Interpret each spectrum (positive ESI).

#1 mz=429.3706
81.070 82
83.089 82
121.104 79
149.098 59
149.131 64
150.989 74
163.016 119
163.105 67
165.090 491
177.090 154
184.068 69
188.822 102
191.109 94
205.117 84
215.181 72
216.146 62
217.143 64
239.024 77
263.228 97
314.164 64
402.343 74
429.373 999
Ion formula probably C29H49O2+. Retention 777 s.

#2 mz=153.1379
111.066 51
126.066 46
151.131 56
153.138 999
Ion formula probably C9H17N2+. Retention 779 s.

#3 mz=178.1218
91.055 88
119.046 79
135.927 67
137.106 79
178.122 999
Ion formula C11H16NO+; adduct and structure open. Retention 787 s.

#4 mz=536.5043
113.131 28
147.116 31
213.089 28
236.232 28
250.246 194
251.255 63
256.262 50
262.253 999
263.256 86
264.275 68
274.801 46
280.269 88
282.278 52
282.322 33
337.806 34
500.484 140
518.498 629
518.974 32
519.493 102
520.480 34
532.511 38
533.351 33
C34H66NO3+; most likely C34H65NO3 as [M+H]+. No structure assigned. Likely class: Sphingolipids. This scan alone may not settle the call. (p = 0.91). Retention 789 s.
Assigned peaks: 256.262 C16H34NO+; 262.253 C18H32N+; 282.278 C18H36NO+; 500.484 C34H62NO+ loss of 2 H2O

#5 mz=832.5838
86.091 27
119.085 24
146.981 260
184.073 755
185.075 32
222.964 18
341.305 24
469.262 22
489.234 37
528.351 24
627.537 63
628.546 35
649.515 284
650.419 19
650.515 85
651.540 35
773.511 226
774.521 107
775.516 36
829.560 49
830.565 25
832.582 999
Ion formula probably C46H84NNaO8P+. Likely class: Glycerophospholipids. (p = 0.61). Retention 790 s.
Assigned peaks: 146.981 C2H5NaO4P+; 489.234 C25H39NaO6P+; 651.540 C38H77NaO4P+; 773.511 C43H75NaO8P+ loss of C3H9N; 832.582 precursor

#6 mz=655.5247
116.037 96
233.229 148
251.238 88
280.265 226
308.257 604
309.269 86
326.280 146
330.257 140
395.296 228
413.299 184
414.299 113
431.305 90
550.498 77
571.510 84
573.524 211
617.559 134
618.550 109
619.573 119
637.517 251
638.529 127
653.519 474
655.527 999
Ion formula probably C37H71N2O7+. This scan alone may not settle the call. Retention 790 s.

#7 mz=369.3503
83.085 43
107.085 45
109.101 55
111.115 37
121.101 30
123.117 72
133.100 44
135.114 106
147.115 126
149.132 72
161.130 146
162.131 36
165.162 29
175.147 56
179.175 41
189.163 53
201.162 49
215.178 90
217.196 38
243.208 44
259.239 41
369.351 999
Ion formula C27H45+; adduct and structure open. Likely class: Steroids and steroid derivatives. (p = 1.00). Retention 796 s.
Assigned peaks: 83.085 C6H11+; 107.085 C8H11+; 109.101 C8H13+; 121.101 C9H13+; 123.117 C9H15+; 133.100 C10H13+; 149.132 C11H17+; 165.162 C12H21+; 175.147 C13H19+; 189.163 C14H21+; 201.162 C15H21+; 215.178 C16H23+; 243.208 C18H27+; 259.239 C19H31+; 369.351 precursor

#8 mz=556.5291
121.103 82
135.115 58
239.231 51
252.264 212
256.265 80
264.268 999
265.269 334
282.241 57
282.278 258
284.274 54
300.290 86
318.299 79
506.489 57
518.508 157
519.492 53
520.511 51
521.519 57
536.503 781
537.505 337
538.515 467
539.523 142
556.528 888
Likely the lipid Cer 34:0;O3 (C34H69NO4, [M+H]+). (p = 0.71). Retention 798 s.
Assigned peaks: 135.115 C10H15+; 264.268 C18H34N+; 282.241 C17H32NO2+; 282.278 C18H36NO+; 300.290 C18H38NO2+; 318.299 C18H40NO3+; 506.489 C33H64NO2+ loss of CH6O2; 538.515 C34H68NO3+ loss of H2O; 556.528 precursor

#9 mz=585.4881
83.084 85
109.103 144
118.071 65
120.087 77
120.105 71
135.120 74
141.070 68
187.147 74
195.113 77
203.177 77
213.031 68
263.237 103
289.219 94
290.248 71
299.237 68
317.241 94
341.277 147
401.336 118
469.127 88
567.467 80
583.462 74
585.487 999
Ion formula probably C38H65O4+. This scan alone may not settle the call. Retention 798 s.

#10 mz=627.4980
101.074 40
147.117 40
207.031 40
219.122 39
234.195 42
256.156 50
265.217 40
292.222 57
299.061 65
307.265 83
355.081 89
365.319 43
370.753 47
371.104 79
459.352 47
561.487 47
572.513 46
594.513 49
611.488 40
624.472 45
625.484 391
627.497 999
Ion formula probably C40H67O5+. This scan alone may not settle the call. Retention 801 s.

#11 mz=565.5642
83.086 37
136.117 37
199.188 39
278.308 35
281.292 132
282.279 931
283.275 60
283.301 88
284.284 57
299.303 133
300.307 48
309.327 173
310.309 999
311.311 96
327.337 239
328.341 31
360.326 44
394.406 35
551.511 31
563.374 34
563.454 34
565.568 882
[M+H]+ of C36H72N2O2; a weak lead is N-[2-(hexadecanoylamino)ethyl]octadecanamide, CCCCCCCCCCCCCCCCCC(=O)NCCNC(=O)CCCCCCCCCCCCCCC or something close to it. (p = 0.60). Retention 806 s.
Assigned peaks: 281.292 C18H37N2+; 282.279 C18H36NO+; 283.275 C17H35N2O+; 299.303 C18H39N2O+; 309.327 C20H41N2+; 310.309 C20H40NO+; 327.337 C20H43N2O+; 565.568 precursor
Possible structures for C36H72N2O2 [M+H]+ (probability): N-[2-(hexadecanoylamino)ethyl]octadecanamide, CCCCCCCCCCCCCCCCCC(=O)NCCNC(=O)CCCCCCCCCCCCCCC, p=0.60; other, p=0.40

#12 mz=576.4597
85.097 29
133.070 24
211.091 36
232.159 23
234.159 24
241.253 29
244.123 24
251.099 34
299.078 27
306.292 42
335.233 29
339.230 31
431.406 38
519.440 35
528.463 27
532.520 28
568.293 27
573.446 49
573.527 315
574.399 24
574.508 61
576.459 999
Ion formula C33H63NNaO5+; adduct and structure open. Another ion of the same compound would help confirm this. Retention 809 s.

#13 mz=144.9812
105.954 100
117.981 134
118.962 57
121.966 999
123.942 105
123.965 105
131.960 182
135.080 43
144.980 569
Reads as inorganic or metal-containing ion. (p = 0.80). Retention 810 s.

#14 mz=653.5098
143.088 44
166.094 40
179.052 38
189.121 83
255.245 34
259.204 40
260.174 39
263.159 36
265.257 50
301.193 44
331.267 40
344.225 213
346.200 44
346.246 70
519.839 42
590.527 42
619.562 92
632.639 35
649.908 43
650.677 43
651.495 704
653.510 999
Ion formula probably C40H70NaO5+. Another ion of the same compound would help confirm this. Retention 815 s.

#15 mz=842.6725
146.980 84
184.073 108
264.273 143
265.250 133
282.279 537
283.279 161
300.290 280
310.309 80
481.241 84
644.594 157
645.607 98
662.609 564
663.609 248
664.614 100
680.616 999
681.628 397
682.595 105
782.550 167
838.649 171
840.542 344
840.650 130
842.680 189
Ion formula probably C48H92NO10+. (p = 0.83). Retention 815 s.
Assigned peaks: 184.073 C9H12O4+•; 265.250 C18H33O+; 282.279 C18H36NO+; 300.290 C18H38NO2+; 310.309 C20H40NO+; 644.594 C42H78NO3+; 662.609 C42H80NO4+; 663.609 C46H79O2+; 680.616 C42H82NO5+; 682.595 C41H80NO6+

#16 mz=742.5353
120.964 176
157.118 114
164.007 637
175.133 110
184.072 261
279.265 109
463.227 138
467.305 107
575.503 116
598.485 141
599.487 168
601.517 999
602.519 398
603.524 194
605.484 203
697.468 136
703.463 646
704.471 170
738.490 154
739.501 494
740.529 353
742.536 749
Ion formula probably C41H77NO8P+. Retention 817 s.

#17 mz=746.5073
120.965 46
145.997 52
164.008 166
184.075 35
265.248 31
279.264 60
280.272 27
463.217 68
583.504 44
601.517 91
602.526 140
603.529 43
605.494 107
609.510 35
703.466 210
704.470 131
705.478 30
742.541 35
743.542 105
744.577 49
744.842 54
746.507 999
Ion formula probably C41H74NNaO7P+. Likely class: Glycerophospholipids. (p = 0.77). Retention 818 s.
Assigned peaks: 145.997 C2H6NNaO3P+; 164.008 C2H8NNaO4P+; 184.075 C12H10NO+; 265.248 C16H34NaO+; 279.264 C17H36NaO+; 463.217 C23H37NaO6P+; 703.466 C39H69NaO7P+ loss of C2H5N; 704.470 C39H70NaO7P+•; 746.507 precursor

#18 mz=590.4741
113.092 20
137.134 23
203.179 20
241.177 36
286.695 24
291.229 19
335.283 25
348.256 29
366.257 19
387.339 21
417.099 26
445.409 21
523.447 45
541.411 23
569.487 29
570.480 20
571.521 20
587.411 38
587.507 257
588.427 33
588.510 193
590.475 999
Ion formula probably C36H64NO5+. This scan alone may not settle the call. Retention 823 s.

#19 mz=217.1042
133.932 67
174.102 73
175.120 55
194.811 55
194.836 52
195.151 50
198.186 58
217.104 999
Reads as inorganic or metal-containing ion. This scan alone may not settle the call. (p = 0.75). Retention 825 s.

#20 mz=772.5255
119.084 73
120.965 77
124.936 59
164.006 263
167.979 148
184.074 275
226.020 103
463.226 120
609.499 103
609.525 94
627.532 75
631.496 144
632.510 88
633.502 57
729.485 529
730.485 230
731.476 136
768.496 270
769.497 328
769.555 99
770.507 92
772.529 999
No confident match or formula. Retention 827 s.

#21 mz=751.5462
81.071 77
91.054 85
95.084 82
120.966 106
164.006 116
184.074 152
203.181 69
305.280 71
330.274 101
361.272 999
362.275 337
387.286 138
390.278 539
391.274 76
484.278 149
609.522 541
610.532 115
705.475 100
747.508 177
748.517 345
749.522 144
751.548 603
Ion formula C43H77NO7P+; adduct and structure open. Likely class: Glycerophospholipids. The selected precursor is its M+1 isotope peak. (p = 0.95). Retention 827 s.

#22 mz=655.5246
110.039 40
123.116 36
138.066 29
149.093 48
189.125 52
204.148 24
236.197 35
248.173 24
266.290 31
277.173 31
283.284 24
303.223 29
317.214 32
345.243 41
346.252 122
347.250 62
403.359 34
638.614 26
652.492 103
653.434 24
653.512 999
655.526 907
Ion formula probably C42H71O5+. This scan alone may not settle the call. Retention 827 s.

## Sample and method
Organism or sample type: Mus musculus
MS platform: maXis
Preparation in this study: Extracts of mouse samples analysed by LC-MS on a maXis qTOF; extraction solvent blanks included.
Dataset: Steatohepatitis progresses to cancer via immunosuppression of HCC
